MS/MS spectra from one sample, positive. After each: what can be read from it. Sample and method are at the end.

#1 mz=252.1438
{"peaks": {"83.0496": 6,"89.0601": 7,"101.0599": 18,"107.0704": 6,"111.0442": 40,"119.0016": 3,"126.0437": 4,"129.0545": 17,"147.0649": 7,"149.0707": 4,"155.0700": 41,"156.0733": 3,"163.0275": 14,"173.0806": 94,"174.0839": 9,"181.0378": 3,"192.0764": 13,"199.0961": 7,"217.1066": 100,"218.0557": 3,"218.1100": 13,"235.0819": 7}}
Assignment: [M+NH4]+ of C10H18O6; a weak lead is 6-[2-(2-hydroxyethoxy)ethoxy]-6-oxohexanoic acid, O=C(O)CCCCC(=O)OCCOCCO or something close to it. tR 1.9 min.
Peak assignments: 83.0496 C5H7O+ | 89.0601 C4H9O2+ | 101.0599 C5H9O2+ | 107.0704 C4H11O3+ | 111.0442 C6H7O2+ | 129.0545 C6H9O3+ | 147.0649 C6H11O4+ | 199.0961 C10H15O4+ | 217.1066 C10H17O5+
Ranked candidates for C10H18O6 [M+NH4]+: 41% 6-[2-(2-hydroxyethoxy)ethoxy]-6-oxohexanoic acid, O=C(O)CCCCC(=O)OCCOCCO | 22% bis(2-hydroxyethyl) hexanedioate, O=C(CCCCC(=O)OCCO)OCCO | 4% bis(2-hydroxyethyl) 3-methylpentanedioate, CC(CC(=O)OCCO)CC(=O)OCCO | 33% other

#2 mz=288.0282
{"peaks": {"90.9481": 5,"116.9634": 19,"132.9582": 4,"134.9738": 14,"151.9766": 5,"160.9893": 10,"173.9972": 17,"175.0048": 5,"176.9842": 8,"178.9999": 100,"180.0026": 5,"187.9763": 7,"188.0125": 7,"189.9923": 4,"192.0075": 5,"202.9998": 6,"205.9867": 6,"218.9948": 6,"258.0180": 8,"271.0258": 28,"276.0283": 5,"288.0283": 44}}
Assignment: Likely iron adduct ion: FeC10H16O6+. tR 1.9 min.

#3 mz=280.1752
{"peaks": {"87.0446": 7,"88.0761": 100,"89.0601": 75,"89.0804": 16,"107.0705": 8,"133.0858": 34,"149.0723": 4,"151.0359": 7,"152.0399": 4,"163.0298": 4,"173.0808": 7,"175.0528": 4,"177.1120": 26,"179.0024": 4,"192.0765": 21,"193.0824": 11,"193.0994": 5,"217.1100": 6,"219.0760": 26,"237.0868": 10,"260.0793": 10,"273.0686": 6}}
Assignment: Tentative composition C12H26NO6+. A better scan would help confirm this. tR 1.9 min.
Peak assignments: 87.0446 C4H7O2+ | 89.0601 C4H9O2+ | 107.0705 C4H11O3+ | 177.1120 C8H17O4+

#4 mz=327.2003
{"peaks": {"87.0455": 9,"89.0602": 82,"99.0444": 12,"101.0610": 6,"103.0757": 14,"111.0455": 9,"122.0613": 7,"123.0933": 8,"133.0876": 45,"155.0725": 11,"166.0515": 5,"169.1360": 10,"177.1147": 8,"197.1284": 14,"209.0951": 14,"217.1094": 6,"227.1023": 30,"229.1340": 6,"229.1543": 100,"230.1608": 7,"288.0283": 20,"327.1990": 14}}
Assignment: Tentative composition C14H31O8+. Much of the strong signal is not assigned to this ion. tR 1.9 min.

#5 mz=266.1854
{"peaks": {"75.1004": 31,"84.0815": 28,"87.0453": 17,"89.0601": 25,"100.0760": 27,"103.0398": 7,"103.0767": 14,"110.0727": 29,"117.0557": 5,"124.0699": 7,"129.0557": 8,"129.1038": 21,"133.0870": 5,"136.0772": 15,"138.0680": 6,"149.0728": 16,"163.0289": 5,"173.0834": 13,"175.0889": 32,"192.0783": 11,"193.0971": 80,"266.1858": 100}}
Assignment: Composition C14H24N3O2+; not identified further. A better scan would help confirm this. tR 2.0 min.
Peak assignments: 84.0815 C5H10N+ | 87.0453 C4H7O2+ | 100.0760 C5H10NO+ | 193.0971 C10H13N2O2+ | 266.1858 C14H24N3O2+ (precursor)

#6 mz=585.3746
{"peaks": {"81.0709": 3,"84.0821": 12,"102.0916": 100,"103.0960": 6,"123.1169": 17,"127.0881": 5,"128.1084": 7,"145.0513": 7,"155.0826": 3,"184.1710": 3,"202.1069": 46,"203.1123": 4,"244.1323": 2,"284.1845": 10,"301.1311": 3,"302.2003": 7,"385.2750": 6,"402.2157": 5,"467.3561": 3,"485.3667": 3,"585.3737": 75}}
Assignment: Tentative composition C30H53N2O9+. tR 2.0 min.
Peak assignments: 102.0916 C5H12NO+ | 123.1169 C9H15+ | 202.1069 C9H16NO4+ | 284.1845 C15H26NO4+ | 402.2157 C19H32NO8+ | 585.3737 C30H53N2O9+ (precursor)
Ranked candidates for C30H52N2O9 [M+H]+: 10% CC1(C)CC(OC(=O)CCC(=O)OC2CC(C)(C)N(CCOC(=O)CCC(=O)O)C(C)(C)C2)CC(C)(C)N1CCO (in silico) | 90% other

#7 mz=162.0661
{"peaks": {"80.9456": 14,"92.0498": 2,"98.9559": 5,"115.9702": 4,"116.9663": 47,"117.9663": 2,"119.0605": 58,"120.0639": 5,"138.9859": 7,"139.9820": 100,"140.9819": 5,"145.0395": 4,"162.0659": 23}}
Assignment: Likely formula C8H7N3O ([M+H]+, ion C8H8N3O+). Much of the strong signal is not assigned to this ion. tR 2.0 min.

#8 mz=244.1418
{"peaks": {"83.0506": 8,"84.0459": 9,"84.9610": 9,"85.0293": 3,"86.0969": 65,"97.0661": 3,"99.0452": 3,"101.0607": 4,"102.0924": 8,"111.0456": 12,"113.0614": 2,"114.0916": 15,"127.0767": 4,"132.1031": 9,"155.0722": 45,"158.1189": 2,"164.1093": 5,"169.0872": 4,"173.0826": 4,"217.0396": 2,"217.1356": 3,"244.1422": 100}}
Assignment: Composition C12H19N3NaO+; not identified further. This ion alone may not settle the call. tR 2.0 min.

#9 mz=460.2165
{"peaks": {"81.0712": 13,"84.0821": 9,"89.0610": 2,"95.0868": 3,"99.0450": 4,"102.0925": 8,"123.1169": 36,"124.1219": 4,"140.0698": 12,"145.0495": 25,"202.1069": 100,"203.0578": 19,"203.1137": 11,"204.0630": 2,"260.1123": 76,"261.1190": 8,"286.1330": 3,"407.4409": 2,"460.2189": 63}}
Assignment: Tentative composition C21H34NO10+. tR 2.0 min.
Peak assignments: 99.0450 C5H7O2+ | 102.0925 C5H12NO+ | 123.1169 C9H15+ | 140.0698 C7H10NO2+ | 145.0495 C6H9O4+ | 202.1069 C9H16NO4+ | 203.0578 C11H9NO3+• | 260.1123 C11H18NO6+ | 460.2189 C21H34NO10+ (precursor)
Ranked candidates for C21H33NO10 [M+H]+: 11% CC1(C)CC(OC(=O)CCC(=O)O)CC(C)(C)N1CCOC(=O)CCC(=O)OCC(=O)O (in silico) | 89% other

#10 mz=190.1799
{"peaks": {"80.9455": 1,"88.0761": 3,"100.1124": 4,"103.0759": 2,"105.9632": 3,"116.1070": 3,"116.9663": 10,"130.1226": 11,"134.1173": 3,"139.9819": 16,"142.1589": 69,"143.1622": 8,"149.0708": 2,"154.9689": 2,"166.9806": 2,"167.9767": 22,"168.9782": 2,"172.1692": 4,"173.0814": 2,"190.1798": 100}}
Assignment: Likely formula C10H23NO2 ([M+H]+, ion C10H24NO2+). tR 2.0 min.
Peak assignments: 88.0761 C4H10NO+ | 100.1124 C6H14N+ | 130.1226 C7H16NO+ | 134.1173 C6H16NO2+ | 142.1589 C9H20N+ | 172.1692 C10H22NO+ | 190.1798 C10H24NO2+ (precursor)

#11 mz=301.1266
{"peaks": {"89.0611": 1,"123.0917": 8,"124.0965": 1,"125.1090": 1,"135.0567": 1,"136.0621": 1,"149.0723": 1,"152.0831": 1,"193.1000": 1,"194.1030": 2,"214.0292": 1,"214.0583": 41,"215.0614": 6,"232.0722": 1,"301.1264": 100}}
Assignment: Likely formula C13H18N4O3 ([M+Na]+, ion C13H18N4NaO3+). This ion alone may not settle the call. tR 2.0 min.
Peak assignments: 123.0917 C7H11N2+ | 214.0583 C9H9N3NaO2+ | 301.1264 C13H18N4NaO3+ (precursor)

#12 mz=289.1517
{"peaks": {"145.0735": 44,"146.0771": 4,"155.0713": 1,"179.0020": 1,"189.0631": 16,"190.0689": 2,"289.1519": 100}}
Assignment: Tentative composition C14H22N2NaO3+. tR 2.0 min.
Peak assignments: 145.0735 C7H10N2Na+ | 189.0631 C8H10N2NaO2+ | 289.1519 C14H22N2NaO3+ (precursor)

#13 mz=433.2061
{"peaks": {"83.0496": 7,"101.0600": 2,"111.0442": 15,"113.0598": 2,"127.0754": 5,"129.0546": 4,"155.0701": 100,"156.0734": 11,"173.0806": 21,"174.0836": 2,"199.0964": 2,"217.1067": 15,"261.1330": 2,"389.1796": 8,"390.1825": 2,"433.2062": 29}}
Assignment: Tentatively 1,4,7,14,17,20-hexaoxacyclohexacosane-8,13,21,26-tetrone, O=C1CCCCC(=O)OCCOCCOC(=O)CCCCC(=O)OCCOCCO1 (C20H32O10, [M+H]+). Class: Carboxylic acids and derivatives. tR 2.1 min.
Peak assignments: 83.0496 C5H7O+ | 111.0442 C6H7O2+ | 127.0754 C7H11O2+ | 129.0546 C6H9O3+ | 217.1067 C10H17O5+ | 389.1796 C18H29O9+ | 433.2062 C20H33O10+ (precursor)
Ranked candidates for C20H32O10 [M+H]+: 67% 1,4,7,14,17,20-hexaoxacyclohexacosane-8,13,21,26-tetrone, O=C1CCCCC(=O)OCCOCCOC(=O)CCCCC(=O)OCCOCCO1 | 33% other

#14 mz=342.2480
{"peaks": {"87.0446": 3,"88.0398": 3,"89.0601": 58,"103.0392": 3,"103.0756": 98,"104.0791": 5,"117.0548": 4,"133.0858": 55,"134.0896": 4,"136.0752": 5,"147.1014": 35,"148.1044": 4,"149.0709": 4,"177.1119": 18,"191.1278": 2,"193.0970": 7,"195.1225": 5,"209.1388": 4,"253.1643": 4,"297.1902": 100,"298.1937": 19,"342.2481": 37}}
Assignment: Likely formula C15H32O7 ([M+NH4]+, ion C15H36NO7+). A better scan would help confirm this. tR 2.1 min.
Peak assignments: 89.0601 C4H9O2+ | 103.0756 C5H11O2+ | 117.0548 C5H9O3+ | 147.1014 C7H15O3+ | 177.1119 C8H17O4+ | 195.1225 C8H19O5+ | 297.1902 C13H29O7+ | 342.2481 C15H36NO7+ (precursor)

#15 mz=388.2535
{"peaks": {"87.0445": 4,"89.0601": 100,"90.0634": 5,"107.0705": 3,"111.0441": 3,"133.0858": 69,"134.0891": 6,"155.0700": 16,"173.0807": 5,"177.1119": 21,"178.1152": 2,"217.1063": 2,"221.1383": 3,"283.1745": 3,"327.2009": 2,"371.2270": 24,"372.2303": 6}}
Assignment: [M+NH4]+ of C16H34O9, probably Octaethylene glycol, OCCOCCOCCOCCOCCOCCOCCOCCO. Class: Organooxygen compounds. tR 2.1 min.
Peak assignments: 87.0445 C4H7O2+ | 89.0601 C4H9O2+ | 177.1119 C8H17O4+ | 371.2270 C16H35O9+
Ranked candidates for C16H34O9 [M+NH4]+: 89% Octaethylene glycol, OCCOCCOCCOCCOCCOCCOCCOCCO | 11% other

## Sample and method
Species: Homo sapiens
MS platform: Q Exactive
Study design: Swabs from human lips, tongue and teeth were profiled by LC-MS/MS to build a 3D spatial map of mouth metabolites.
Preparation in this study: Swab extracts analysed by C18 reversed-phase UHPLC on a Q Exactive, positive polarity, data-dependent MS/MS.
Material: mouth swab
Method: C18 RP-UHPLC, Q Exactive, positive mode
Study: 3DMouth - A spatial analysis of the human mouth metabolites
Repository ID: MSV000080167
